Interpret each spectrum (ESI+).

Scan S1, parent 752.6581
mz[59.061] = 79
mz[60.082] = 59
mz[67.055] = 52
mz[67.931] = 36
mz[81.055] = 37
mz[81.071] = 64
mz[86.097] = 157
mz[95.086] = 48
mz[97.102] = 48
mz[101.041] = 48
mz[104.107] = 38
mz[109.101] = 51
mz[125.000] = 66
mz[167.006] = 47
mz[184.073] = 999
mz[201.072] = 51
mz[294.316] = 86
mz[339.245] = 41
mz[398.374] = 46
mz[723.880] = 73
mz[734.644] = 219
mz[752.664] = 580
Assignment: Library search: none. No confident formula. Small ions: 109.101 C8H13+, 86.097 C5H12N+, 81.071 C6H9+, 67.055 C5H7+, 60.082 C3H10N+, 59.061 C2H7N2+. RT 13.9 min.

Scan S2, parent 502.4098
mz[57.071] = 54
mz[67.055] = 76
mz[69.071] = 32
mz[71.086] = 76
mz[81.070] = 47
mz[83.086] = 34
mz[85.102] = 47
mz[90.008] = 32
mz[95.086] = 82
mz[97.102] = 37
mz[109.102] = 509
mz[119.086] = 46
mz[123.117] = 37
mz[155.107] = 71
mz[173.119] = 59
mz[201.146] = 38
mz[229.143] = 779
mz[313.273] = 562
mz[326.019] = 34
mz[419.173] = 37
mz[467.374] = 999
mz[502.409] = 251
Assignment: Assigned ions: 467.374 C28H51O5+, 109.102 C8H13+. Ion formula probably C28H56NO6+. RT 13.9 min.

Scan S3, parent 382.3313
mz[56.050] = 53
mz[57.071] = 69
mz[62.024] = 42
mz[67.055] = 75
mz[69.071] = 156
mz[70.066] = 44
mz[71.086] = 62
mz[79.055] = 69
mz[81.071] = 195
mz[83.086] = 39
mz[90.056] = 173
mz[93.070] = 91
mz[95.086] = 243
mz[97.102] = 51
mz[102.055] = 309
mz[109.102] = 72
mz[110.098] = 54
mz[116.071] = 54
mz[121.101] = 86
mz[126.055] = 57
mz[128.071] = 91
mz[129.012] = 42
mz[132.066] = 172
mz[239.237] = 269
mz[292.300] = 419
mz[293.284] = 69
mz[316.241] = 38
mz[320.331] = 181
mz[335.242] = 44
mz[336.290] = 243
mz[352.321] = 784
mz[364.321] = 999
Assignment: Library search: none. No confident formula. Losses from the precursor: C2H6O to 336.290. Small ions: 132.066 C5H10NO3+, 121.101 C9H13+, 102.055 C4H8NO2+, 95.086 C7H11+, 93.070 C7H9+, 90.056 C3H8NO2+, 81.071 C6H9+, 69.071 C5H9+. RT 14.0 min.

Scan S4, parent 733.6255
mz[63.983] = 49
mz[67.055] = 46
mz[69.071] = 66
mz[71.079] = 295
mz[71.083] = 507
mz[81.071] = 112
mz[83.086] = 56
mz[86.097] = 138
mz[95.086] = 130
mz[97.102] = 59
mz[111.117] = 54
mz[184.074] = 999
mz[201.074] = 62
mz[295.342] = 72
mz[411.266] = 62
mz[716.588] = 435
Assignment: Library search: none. No confident formula. Small ions: 111.117 C8H15+, 97.102 C7H13+, 95.086 C7H11+, 86.097 C5H12N+, 83.086 C6H11+, 69.071 C5H9+. RT 14.0 min.

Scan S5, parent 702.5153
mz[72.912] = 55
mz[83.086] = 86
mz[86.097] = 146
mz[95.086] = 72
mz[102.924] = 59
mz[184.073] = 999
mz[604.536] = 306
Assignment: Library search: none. No confident formula. Small ions: 95.086 C7H11+, 86.097 C5H12N+, 83.086 C6H11+. RT 13.9 min.

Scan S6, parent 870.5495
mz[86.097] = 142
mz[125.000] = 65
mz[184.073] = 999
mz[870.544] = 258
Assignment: Fragments: 125.000 C2H6O4P+, 86.097 C5H12N+. Ion formula probably C46H81NO12P+. Likely class: Glycerophospholipids. Confidence 0.76. RT 13.9 min.
Structure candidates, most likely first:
CCCCCC(O)C=CC1C(=O)CC(O)C1CCCCCCC(=O)OC(COC(=O)CCCCCCCCc1oc(CCC)c(C)c1C)COP(=O)(O)OCC[N+](C)(C)C as [M+H]+, p=0.15
CCCCCC(O)C=CC1C(=O)CC(O)C1CCCCCCC(=O)OCC(COP(=O)(O)OCC[N+](C)(C)C)OC(=O)CCCCCCCCc1oc(CCC)c(C)c1C as [M+H]+, p=0.08
CCC=CCC(C=CC1C2CC(OO2)C1CC=CCCCC(=O)OC(COC(=O)CCCCCCCC=CCCCCCCCC)COP(=O)([O-])OCC[N+](C)(C)C)OO as [M+H]+, p=0.03
not listed, p=0.74

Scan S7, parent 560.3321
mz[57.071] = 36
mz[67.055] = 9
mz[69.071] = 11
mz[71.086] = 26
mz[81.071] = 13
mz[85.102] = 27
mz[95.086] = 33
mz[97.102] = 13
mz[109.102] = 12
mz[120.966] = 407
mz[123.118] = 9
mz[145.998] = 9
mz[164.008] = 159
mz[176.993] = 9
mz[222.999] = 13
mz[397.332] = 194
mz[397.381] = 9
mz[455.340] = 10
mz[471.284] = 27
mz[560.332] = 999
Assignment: Fragments: 164.008 C2H8NNaO4P+, 57.071 C4H9+. Ion formula probably C26H52NNaO8P+. RT 14.0 min.

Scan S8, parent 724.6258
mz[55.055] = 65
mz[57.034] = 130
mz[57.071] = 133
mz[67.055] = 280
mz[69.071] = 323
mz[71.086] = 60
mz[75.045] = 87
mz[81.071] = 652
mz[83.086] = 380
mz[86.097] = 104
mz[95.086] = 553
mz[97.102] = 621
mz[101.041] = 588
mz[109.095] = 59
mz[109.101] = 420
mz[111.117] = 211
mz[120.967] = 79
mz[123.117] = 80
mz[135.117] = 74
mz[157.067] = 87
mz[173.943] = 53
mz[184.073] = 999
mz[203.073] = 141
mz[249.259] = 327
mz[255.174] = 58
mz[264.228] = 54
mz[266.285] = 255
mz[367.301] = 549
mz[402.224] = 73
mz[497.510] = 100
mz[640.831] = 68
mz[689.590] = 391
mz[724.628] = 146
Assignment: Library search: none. No confident formula. Losses from the precursor: H2O + NH3 to 689.590. Small ions: 111.117 C8H15+, 109.101 C8H13+, 97.102 C7H13+, 95.086 C7H11+, 83.086 C6H11+, 81.071 C6H9+, 69.071 C5H9+, 67.055 C5H7+. RT 13.9 min.

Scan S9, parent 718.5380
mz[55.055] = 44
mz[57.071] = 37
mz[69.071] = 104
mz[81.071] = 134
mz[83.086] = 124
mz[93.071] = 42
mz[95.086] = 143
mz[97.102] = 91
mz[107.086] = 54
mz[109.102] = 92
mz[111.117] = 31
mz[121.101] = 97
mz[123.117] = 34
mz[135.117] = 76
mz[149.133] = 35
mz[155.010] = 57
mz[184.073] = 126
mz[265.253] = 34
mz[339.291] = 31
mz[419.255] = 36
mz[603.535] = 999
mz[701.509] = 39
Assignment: Composition C39H77NO8P+; not identified further. RT 13.9 min.

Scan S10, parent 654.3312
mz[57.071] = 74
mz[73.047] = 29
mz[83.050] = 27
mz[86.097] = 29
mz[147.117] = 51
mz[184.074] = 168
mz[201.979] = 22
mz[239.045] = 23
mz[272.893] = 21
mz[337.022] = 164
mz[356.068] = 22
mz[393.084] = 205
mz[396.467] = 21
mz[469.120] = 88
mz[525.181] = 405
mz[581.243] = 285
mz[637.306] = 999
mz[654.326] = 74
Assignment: Fragments: 637.306 C33H51O8P2+, 581.243 C29H43O8P2+, 525.181 C25H35O8P2+, 469.120 C21H27O8P2+. [M+NH4]+ of C33H50O8P2; best candidate, uncertain: CC(C)(C)c1ccc(OP2(=O)OCC3(CO2)COP(=O)(Oc2ccc(C(C)(C)C)cc2C(C)(C)C)OC3)c(C(C)(C)C)c1. Likely class: Organic phosphoric acids and derivatives. Confidence 0.64. RT 13.9 min.
Structure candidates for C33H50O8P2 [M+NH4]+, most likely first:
CC(C)(C)c1ccc(OP2(=O)OCC3(CO2)COP(=O)(Oc2ccc(C(C)(C)C)cc2C(C)(C)C)OC3)c(C(C)(C)C)c1, p=0.64
not listed, p=0.36

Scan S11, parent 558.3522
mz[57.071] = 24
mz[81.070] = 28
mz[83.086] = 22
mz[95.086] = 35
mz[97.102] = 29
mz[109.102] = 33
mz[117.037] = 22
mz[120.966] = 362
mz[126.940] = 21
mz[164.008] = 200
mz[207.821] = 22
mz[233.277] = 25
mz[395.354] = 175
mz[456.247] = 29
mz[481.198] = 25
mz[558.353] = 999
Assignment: Main product ions: 395.354 C25H47O3+, 164.008 C2H8NNaO4P+, 109.102 C8H13+, 95.086 C7H11+. Composition C27H54NNaO7P+; not identified further. Likely class: Glycerophospholipids. Confidence 1.00. RT 13.9 min.

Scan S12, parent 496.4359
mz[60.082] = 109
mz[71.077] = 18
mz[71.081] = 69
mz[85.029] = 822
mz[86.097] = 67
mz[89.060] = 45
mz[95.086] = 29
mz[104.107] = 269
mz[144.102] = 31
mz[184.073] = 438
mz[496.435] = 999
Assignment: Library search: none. No confident formula. Small ions: 104.107 C5H14NO+, 89.060 C4H9O2+, 86.097 C5H12N+, 85.029 C4H5O2+, 60.082 C3H10N+. RT 14.0 min.

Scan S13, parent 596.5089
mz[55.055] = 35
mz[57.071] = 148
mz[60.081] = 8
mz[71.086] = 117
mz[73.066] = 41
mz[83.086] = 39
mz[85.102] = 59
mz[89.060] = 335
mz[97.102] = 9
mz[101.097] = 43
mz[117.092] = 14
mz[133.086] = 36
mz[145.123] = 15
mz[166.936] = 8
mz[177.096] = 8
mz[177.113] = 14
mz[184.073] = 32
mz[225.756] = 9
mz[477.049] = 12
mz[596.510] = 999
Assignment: Main product ions: 101.097 C6H13O+, 85.102 C6H13+, 83.086 C6H11+, 73.066 C4H9O+, 71.086 C5H11+, 57.071 C4H9+. Ion C32H70NO8+, likely [M+NH4]+ of C32H66O8; structure open. Likely class: Organooxygen compounds. Confidence 0.84. RT 13.9 min.
Structure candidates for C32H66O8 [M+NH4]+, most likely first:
CCCCCCCCCCCCCCCCCCOCCOCCOCCOCCOCCOCCOCCO, p=0.49
not listed, p=0.51

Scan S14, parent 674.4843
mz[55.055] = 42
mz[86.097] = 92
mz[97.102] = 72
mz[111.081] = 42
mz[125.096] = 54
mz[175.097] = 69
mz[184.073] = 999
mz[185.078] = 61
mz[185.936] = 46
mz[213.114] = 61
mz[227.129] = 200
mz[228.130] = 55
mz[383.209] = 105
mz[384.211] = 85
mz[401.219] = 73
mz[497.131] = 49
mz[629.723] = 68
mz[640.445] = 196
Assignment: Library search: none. No confident formula. Small ions: 125.096 C8H13O+, 97.102 C7H13+, 86.097 C5H12N+. RT 14.0 min.

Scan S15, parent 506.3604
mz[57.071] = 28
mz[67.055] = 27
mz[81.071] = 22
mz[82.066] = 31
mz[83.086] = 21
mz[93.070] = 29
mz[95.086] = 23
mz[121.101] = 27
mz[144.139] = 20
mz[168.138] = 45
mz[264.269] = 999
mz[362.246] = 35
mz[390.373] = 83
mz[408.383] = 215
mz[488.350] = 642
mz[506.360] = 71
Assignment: Main product ions: 488.350 C26H51NO5P+, 264.269 C18H34N+. Likely the lipid CerP 26:1;O2 (C26H52NO6P, [M+H]+). Confidence 0.81. RT 14.0 min.

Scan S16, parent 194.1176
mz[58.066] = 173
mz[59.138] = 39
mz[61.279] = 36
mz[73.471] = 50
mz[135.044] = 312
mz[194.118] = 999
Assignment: Fragments: 135.044 C8H7O2+, 58.066 C3H8N+. Tentatively (4-carboxyphenyl)methyl-trimethylazanium, C[N+](C)(C)Cc1ccc(C(=O)O)cc1 or a related isomer (C11H16NO2, [M]+). Confidence 0.52. RT 14.0 min.
Structure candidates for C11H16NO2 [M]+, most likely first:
(4-carboxyphenyl)methyl-trimethylazanium, C[N+](C)(C)Cc1ccc(C(=O)O)cc1, p=0.18
(3-carboxyphenyl)methyl-trimethylazanium, C[N+](C)(C)Cc1cccc(C(=O)O)c1, p=0.06
not listed, p=0.76

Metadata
Source: Mus musculus
Mass spectrometer: Q Exactive
Run details: genotype: wild type; material: whole brain; extract: chloroform lipid extract, 3x diluted; method: reverse phase LC, Q Exactive, positive mode
Data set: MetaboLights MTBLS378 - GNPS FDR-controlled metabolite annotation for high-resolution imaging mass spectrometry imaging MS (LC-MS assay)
